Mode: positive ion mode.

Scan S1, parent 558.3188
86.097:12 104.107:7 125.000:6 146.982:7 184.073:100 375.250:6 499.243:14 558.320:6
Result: Peaks explained: 499.243 C23H41NaO8P+, 146.982 C2H5NaO4P+, 104.107 C5H14NO+, 86.097 C5H12N+. Best ion formula, uncertain: C26H50NNaO8P+. Class: Glycerophospholipids. Retention time: 4.1 min.

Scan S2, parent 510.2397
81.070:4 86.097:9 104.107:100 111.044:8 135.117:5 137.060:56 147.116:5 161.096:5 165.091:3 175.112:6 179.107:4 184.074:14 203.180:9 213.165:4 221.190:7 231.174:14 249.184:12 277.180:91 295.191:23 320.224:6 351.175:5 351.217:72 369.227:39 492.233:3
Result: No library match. Formula candidates: C29H37NO5P+ (100% of fragment height). By mass alone: 104.107 C5H14NO+, 86.097 C5H12N+. Retention time: 3.3 min.

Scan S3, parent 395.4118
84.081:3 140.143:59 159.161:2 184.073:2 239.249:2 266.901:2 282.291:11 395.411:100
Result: Fragments: 282.291 C17H36N3+, 140.143 C9H18N+, 84.081 C5H10N+. [M+H]+ of C24H50N4, probably HALS: 61260-55-7, CC1(C)CC(NCCCCCCNC2CC(C)(C)NC(C)(C)C2)CC(C)(C)N1. Retention time: 2.5 min.
Ranked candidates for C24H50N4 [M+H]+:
  HALS: 61260-55-7, CC1(C)CC(NCCCCCCNC2CC(C)(C)NC(C)(C)C2)CC(C)(C)N1 73%
  CC1NC(C)(C)CC(NCCCCCCNC2CC(C)(C)NC(C)C2C)C1C 5%
  something else 22%

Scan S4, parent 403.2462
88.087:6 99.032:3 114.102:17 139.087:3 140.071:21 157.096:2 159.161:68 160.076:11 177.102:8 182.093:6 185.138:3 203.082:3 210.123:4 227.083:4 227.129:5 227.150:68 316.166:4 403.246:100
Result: Peaks explained: 227.150 C10H19N4O2+, 177.102 C10H13N2O+, 160.076 C10H10NO+, 159.161 C7H19N4+, 140.071 C7H10NO2+, 114.102 C5H12N3+. Ion C20H31N6O3+, likely [M+H]+ of C20H30N6O3; structure open. Class: Indoles and derivatives. Retention time: 2.2 min.

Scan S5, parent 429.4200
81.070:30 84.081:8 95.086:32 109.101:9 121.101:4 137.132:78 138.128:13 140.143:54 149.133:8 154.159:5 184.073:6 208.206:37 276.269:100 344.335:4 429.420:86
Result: Assigned ions: 276.269 C19H34N+, 208.206 C14H26N+, 140.143 C9H18N+, 137.132 C10H17+. [M+H]+ of C29H52N2; a weak lead is CC(C)=CCNCCCCN(CC=C(C)C)CC1C(C)=CCC2C(C)(C)CCCC12C or something close to it. Retention time: 4.3 min.
Ranked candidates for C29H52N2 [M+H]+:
  CC(C)=CCNCCCCN(CC=C(C)C)CC1C(C)=CCC2C(C)(C)CCCC12C 19%
  CC(C)=CCCC(C)=CCCC(C)=CCNCCCCNCC=C(C)CCC=C(C)C (in silico) 10%
  something else 71%

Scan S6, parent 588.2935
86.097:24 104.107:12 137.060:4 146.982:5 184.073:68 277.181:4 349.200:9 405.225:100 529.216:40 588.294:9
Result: Peaks explained: 529.216 C25H38O10P+, 104.107 C5H14NO+, 86.097 C5H12N+. Best ion formula, uncertain: C28H47NO10P+. Retention time: 3.6 min.

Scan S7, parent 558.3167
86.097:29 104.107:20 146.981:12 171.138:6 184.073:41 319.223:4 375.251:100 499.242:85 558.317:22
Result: Ion C26H50NNaO8P+, likely [M+Na]+ of C26H50NO8P; structure open. Class: Glycerophospholipids. This scan alone may not settle the call. Retention time: 4.2 min.

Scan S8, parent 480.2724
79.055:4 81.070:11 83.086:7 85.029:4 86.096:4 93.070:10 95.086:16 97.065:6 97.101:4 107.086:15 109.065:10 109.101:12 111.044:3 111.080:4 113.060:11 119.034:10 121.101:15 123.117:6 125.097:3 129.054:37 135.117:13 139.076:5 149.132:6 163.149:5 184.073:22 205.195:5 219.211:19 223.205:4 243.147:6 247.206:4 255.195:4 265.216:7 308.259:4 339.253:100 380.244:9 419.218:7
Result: Assigned ions: 339.253 C20H35O4+, 219.211 C16H27+, 129.054 C6H9O3+. Best ion formula, uncertain: C22H43NO8P+. Retention time: 4.2 min.

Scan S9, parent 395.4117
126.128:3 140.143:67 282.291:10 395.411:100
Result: Fragment formulas: 282.291 C17H36N3+, 140.143 C9H18N+, 126.128 C8H16N+. [M+H]+ of C24H50N4, probably HALS: 61260-55-7, CC1(C)CC(NCCCCCCNC2CC(C)(C)NC(C)(C)C2)CC(C)(C)N1. Retention time: 2.1 min.
Ranked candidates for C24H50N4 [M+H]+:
  HALS: 61260-55-7, CC1(C)CC(NCCCCCCNC2CC(C)(C)NC(C)(C)C2)CC(C)(C)N1 74%
  CC1NC(C)(C)CC(NCCCCCCNC2CC(C)(C)NC(C)C2C)C1C 5%
  something else 21%

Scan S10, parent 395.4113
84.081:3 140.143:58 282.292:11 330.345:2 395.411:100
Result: Peaks explained: 282.292 C17H36N3+, 140.143 C9H18N+, 84.081 C5H10N+. [M+H]+ of C24H50N4, probably HALS: 61260-55-7, CC1(C)CC(NCCCCCCNC2CC(C)(C)NC(C)(C)C2)CC(C)(C)N1. Retention time: 1.9 min.
Ranked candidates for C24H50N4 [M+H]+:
  HALS: 61260-55-7, CC1(C)CC(NCCCCCCNC2CC(C)(C)NC(C)(C)C2)CC(C)(C)N1 74%
  CC1NC(C)(C)CC(NCCCCCCNC2CC(C)(C)NC(C)C2C)C1C 5%
  something else 21%

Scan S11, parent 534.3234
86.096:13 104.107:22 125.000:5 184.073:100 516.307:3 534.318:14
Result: Probably PC 18:2, C26H48NO8P, as [M+H]+. Retention time: 4.1 min.

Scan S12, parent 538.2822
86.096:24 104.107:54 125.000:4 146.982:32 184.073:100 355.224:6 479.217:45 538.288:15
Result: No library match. Formula: undetermined. By mass alone: 104.107 C5H14NO+, 86.096 C5H12N+. Retention time: 4.3 min.

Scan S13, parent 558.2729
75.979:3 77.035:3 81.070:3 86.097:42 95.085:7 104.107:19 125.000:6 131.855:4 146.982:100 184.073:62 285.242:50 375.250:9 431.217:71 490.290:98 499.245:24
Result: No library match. Formula: undetermined. By mass alone: 104.107 C5H14NO+, 95.085 C7H11+, 86.097 C5H12N+. Retention time: 4.4 min.

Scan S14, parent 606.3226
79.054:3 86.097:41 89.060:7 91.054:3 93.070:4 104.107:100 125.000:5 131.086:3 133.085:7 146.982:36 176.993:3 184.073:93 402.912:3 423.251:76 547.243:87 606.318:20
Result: Fragment formulas: 547.243 C27H41NaO8P+, 104.107 C5H14NO+. Best ion formula, uncertain: C30H50NNaO8P+. Retention time: 4.1 min.

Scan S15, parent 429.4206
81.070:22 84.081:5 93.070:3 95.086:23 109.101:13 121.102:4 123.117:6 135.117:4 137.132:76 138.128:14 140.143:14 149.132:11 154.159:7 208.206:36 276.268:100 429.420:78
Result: [M+H]+ of C29H52N2; a weak lead is CC(C)=CCNCCCCN(CC=C(C)C)CC1C(C)=CCC2C(C)(C)CCCC12C or something close to it. Retention time: 4.1 min.
Ranked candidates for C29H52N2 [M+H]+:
  CC(C)=CCNCCCCN(CC=C(C)C)CC1C(C)=CCC2C(C)(C)CCCC12C 19%
  CC(C)=CCCC(C)=CCCC(C)=CCNCCCCNCC=C(C)CCC=C(C)C (in silico) 10%
  something else 71%

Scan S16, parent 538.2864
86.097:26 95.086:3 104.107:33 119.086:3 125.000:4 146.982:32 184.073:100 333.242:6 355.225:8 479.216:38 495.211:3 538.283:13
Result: Best ion formula, uncertain: C26H46NNaO7P+. Class: Glycerophospholipids. This scan alone may not settle the call. Retention time: 4.3 min.

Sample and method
Organism: Tunicata
MS platform: 6545 Q-TOF LC/MS
Preparation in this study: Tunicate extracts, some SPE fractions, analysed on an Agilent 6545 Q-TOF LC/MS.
Material: tunicate
Method: Agilent 6545 Q-TOF LC/MS
Dataset: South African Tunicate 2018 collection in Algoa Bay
